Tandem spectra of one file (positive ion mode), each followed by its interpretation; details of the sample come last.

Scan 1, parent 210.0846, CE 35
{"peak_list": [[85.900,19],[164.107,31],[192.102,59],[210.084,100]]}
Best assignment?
Tentative composition C7H13N3NaO3+. Another ion of the same compound would help confirm this. RT 3.5 min.

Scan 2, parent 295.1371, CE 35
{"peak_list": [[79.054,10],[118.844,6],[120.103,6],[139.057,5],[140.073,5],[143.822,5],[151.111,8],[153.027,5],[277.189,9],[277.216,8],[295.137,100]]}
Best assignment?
Ion formula C11H20N4NaO4+; adduct and structure open. Another ion of the same compound would help confirm this. The spectrum may be mixed. RT 3.6 min.

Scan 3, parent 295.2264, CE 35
{"peak_list": [[67.054,79,"C5H7+"],[81.070,100,"C6H9+"],[142.068,50],[144.120,54],[151.110,55,"C10H15O+"],[188.066,50],[257.912,61],[277.216,83,"C18H29O2+ (H2O lost)"],[278.174,67]]}
What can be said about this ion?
Tentatively the lipid FA 18:2;O2 (C18H32O4, [M+H-H2O]+). The spectrum may be mixed. RT 3.6 min.

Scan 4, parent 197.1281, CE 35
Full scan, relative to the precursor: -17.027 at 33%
{"peak_list": [[52.948,8],[55.054,19,"C4H7+"],[69.044,100,"C3H5N2+"],[98.060,13,"C5H8NO+ (C5H9NO lost)"],[120.150,7],[122.003,7],[197.128,49,"C10H17N2O2+ precursor"]]}
What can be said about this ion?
Likely formula C10H16N2O2 ([M+H]+, ion C10H17N2O2+). RT 3.8 min.

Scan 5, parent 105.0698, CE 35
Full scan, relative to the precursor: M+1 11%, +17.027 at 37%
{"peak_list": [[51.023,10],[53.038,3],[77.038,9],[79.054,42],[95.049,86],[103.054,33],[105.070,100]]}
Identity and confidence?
Ion formula C8H9+; adduct and structure open. RT 3.8 min.

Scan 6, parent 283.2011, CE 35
{"peak_list": [[69.069,2,"C5H9+"],[79.102,2],[80.049,2,"C5H6N+"],[87.957,2],[89.059,8],[107.085,2,"C8H11+"],[129.967,2],[179.955,2],[184.239,2],[265.151,2],[265.190,5,"C15H25N2O2+ (H2O lost)"],[283.201,100,"C15H27N2O3+ precursor"]]}
What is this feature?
Tentative composition C15H27N2O3+. The spectrum may be mixed. RT 3.4 min.
Possible structures for C15H26N2O3 [M+H]+ (probability): Cadiamine, OCC1CC(C2CCCC(O)=N2)CN2CCC(O)CC12, p=23%; other, p=77%

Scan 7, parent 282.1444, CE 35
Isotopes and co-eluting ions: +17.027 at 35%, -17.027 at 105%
{"peak_list": [[70.065,100,"C4H8N+"],[73.028,7,"C3H5O2+"],[76.877,5],[78.015,5],[78.100,6],[100.016,6],[104.943,6],[111.091,6,"C6H11N2+"],[117.144,6],[134.096,12,"C9H12N+"],[183.076,17,"C8H11N2O3+ (C5H9NO lost)"],[199.846,6],[204.090,5]]}
Which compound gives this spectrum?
Tentative composition C13H20N3O4+. RT 3.5 min.

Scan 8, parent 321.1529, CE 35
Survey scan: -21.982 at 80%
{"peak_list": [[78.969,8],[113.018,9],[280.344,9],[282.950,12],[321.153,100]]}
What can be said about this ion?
Ion formula C13H22N4NaO4+; adduct and structure open. Another ion of the same compound would help confirm this. RT 3.5 min.

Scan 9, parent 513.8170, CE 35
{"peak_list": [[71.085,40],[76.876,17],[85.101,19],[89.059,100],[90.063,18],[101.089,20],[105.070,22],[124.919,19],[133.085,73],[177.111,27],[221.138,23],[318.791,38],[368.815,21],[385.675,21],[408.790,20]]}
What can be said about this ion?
Likely inorganic or metal-containing ion. A better scan would help confirm this. The spectrum may be mixed. RT 3.7 min.

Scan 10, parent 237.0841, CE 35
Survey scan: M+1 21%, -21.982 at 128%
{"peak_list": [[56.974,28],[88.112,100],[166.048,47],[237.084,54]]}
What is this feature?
Tentative composition C9H14N2NaO4+. A better scan would help confirm this. RT 3.6 min.

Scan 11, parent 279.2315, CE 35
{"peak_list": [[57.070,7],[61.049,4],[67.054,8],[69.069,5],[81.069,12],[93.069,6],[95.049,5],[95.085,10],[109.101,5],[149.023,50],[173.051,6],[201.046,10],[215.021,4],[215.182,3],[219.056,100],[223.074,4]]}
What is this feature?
Ion formula C18H31O2+; adduct and structure open. Much of the strong signal is not assigned to this ion. The spectrum may be mixed. RT 3.4 min.

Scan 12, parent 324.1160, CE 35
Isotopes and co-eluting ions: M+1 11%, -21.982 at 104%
{"peak_list": [[60.889,5],[221.089,11,"C9H14N2NaO3+"],[267.095,11,"C10H16N2NaO5+ (C2H3NO lost)"],[288.196,7],[306.206,6],[324.116,100,"C12H19N3NaO6+ precursor"]]}
Identity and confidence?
Tentative composition C12H19N3NaO6+. RT 3.5 min.
Possible structures for C12H19N3O6 [M+Na]+ (probability): Glypromate, NCC(=O)N1CCCC1C(=O)NC(CCC(=O)O)C(=O)O, p=49%; other, p=51%

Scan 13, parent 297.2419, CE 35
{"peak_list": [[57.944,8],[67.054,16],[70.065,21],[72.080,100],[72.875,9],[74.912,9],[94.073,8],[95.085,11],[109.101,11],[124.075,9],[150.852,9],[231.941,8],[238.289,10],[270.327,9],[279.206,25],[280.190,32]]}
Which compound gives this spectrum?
Unassigned. The spectrum may be mixed. RT 3.7 min.

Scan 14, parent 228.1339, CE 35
{"peak_list": [[55.054,13,"C4H7+"],[60.044,11,"C2H6NO+"],[70.065,100,"C4H8N+"],[93.041,11],[112.981,13],[115.086,22,"C5H11N2O+"]]}
Best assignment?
Tentative composition C10H18N3O3+. Likely class: Carboxylic acids and derivatives. The spectrum may be mixed. RT 3.4 min.

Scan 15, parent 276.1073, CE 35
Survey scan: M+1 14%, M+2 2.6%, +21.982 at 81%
{"peak_list": [[69.033,3],[84.044,7,"C4H6NO+"],[96.044,14,"C5H6NO+"],[97.028,3],[98.060,9,"C5H8NO+"],[99.044,2],[126.055,20,"C6H8NO2+"],[127.039,3],[138.055,100,"C7H8NO2+"],[144.065,22,"C6H10NO3+"],[168.065,10,"C8H10NO3+"],[186.076,4],[276.111,3]]}
Identity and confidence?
[M+H-H2O]+ of C11H19NO8; best candidate, uncertain: N-Acetylmuramic Acid, CC(=O)NC1C(O)OC(CO)C(O)C1OC(C)C(=O)O. Likely class: Organooxygen compounds. RT 3.4 min.
Possible structures (probability): N-Acetylmuramic Acid, CC(=O)NC1C(O)OC(CO)C(O)C1OC(C)C(=O)O as [M+H-H2O]+, p=67%; CC(O)=NC1C2OCC(O2)C(O)C1OC(C)C(=O)O as [M+H]+, p=13%; other, p=20%

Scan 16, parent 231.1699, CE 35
{"peak_list": [[70.041,42],[72.905,34],[152.143,41,"C10H18N+ (CH5NO3 lost)"],[170.154,100,"C10H20NO+ (CH3NO2 lost)"],[186.911,38],[231.170,75,"C11H23N2O3+ precursor"]]}
What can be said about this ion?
Ion formula C11H23N2O3+; adduct and structure open. A better scan would help confirm this. RT 3.5 min.

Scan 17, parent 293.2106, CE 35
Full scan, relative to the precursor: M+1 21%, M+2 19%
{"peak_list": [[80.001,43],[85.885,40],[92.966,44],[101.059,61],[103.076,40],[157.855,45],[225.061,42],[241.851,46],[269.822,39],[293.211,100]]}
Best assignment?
Tentative composition C18H29O3+. A better scan would help confirm this. Much of the strong signal is not assigned to this ion. RT 3.6 min.

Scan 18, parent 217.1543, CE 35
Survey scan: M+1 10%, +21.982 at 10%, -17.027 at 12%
{"peak_list": [[55.054,46,"C4H7+"],[57.900,24],[61.039,37],[83.049,41,"C5H7O+"],[85.039,38,"C3H5N2O+"],[86.060,30,"C4H8NO+"],[93.069,33,"C7H9+"],[96.979,25],[153.848,26],[155.070,40],[156.138,100,"C9H18NO+ (CH3NO2 lost)"],[192.918,27]]}
Identity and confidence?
Tentative composition C10H21N2O3+. RT 3.7 min.

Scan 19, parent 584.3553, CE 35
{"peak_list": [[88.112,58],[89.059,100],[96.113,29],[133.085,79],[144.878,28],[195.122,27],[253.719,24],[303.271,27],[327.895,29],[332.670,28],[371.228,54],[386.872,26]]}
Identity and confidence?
No annotation. RT 3.6 min.

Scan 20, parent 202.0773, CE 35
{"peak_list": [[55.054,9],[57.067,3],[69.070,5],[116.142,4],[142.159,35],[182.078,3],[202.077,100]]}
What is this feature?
Unknown. The spectrum may be mixed. RT 3.8 min.

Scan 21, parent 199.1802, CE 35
{"peak_list": [[55.054,100,"C4H7+"],[61.895,27],[67.054,47,"C5H7+"],[79.054,32,"C6H7+"],[81.070,35,"C6H9+"],[124.111,96,"C8H14N+ (C3H9NO lost)"],[170.117,32],[183.148,39,"C10H19N2O+ (CH4 lost)"],[184.133,79]]}
Which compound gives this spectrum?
Tentative composition C11H23N2O+. RT 3.7 min.
Possible structures for C11H22N2O [M+H]+ (probability): COC1CCC2NC(C)C(C)NC2C1, p=16%; (3-methyl-3,9-diazaspiro[5.5]undecan-11-yl)methanol, CN1CCC2(CCNCC2CO)CC1, p=3%; other, p=81%

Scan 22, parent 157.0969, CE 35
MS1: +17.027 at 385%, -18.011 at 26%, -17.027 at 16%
{"peak_list": [[55.054,56,"C4H7+"],[56.013,9,"C2H2NO+"],[60.044,9,"C2H6NO+ (C5H7NO lost)"],[72.080,38,"C4H10N+ (C3H3NO2 lost)"],[97.949,6],[98.060,100,"C5H8NO+ (C2H5NO lost)"],[113.897,6],[115.086,54,"C5H11N2O+ (C2H2O lost)"],[117.912,6],[152.066,6]]}
Best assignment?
Likely formula C7H12N2O2 ([M+H]+, ion C7H13N2O2+). RT 3.7 min.

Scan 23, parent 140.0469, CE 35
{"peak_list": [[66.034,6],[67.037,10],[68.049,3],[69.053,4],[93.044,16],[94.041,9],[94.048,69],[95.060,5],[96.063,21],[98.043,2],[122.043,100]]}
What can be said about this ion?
No confident match or formula. The spectrum may be mixed. RT 3.5 min.

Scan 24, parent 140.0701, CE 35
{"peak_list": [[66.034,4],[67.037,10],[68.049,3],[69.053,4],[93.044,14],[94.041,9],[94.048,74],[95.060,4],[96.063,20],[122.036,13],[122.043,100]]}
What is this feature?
Tentative composition C7H10NO2+. A better scan would help confirm this. Much of the strong signal is not assigned to this ion. The spectrum may be mixed. RT 3.5 min.

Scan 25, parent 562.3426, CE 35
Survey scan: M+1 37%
{"peak_list": [[87.044,26,"C4H7O2+"],[88.112,36,"C5H14N+"],[89.059,100,"C4H9O2+"],[133.085,51,"C6H13O3+"],[137.170,24],[446.830,30]]}
What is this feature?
Tentative composition C24H52NO13+. RT 3.6 min.
Possible structures (probability): O=CCOCCOCCOCCOCCOCCOCCOCCOCCOCCOCCOCCO as [M+NH4]+, p=12%; NOCCOCCOCCOCCOCCOCCOCCOCCOCCOCCOCCOCCO as [M+H]+, p=3%; other, p=85%

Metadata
Source: Homo sapiens
Instrument: Obitrap ID-X Tribrid
Sample: method: HILIC, positive ESI, metabolomics; decomposition stage: Skeletonised; clinical group: deceased body donor; time: 872 days post-mortem; material: tibial bone
Dataset: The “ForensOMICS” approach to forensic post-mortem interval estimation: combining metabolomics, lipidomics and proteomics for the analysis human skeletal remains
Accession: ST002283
